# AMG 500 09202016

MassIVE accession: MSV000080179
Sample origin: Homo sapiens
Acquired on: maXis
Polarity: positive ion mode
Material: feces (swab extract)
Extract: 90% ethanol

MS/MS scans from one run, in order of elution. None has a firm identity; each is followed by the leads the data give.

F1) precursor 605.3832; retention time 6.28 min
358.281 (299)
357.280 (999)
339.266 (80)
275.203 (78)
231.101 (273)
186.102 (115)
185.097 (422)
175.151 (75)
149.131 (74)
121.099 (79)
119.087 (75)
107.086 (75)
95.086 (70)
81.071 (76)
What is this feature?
By mass alone: 107.086 C8H11+, 95.086 C7H11+.

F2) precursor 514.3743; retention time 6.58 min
455.355 (310)
454.352 (999)
412.341 (185)
395.330 (73)
394.333 (120) C24H44NO3+
352.322 (190) C22H42NO2+
334.311 (261) C22H40NO+
310.310 (238)
293.298 (154)
292.300 (709) C20H38N+
265.257 (51)
142.027 (705) C6H6O4+•
135.118 (52)
84.046 (93) C4H6NO+
Annotation?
Ion C28H52NO7+, likely [M+H]+ of C28H51NO7; structure open. Class: Carboxylic acids and derivatives. Estimated probability 0.93.
Candidates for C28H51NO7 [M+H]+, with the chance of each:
CCCCCCCCCCCCCCCCC(OC(C)=O)C(OC(C)=O)C(COC(C)=O)NC(C)=O (in silico) (0.14)
CC(=O)NC(COC(C)=O)C(OC(C)=O)C(CCCCCCCCCCCCCC(C)C)OC(C)=O (in silico) (0.04)
not listed (0.82)

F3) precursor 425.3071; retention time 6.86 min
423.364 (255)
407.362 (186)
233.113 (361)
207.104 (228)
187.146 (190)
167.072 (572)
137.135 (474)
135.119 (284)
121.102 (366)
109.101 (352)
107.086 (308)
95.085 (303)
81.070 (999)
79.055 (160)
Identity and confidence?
By mass alone: 121.102 C9H13+, 109.101 C8H13+, 107.086 C8H11+, 95.085 C7H11+, 81.070 C6H9+, 79.055 C6H7+.
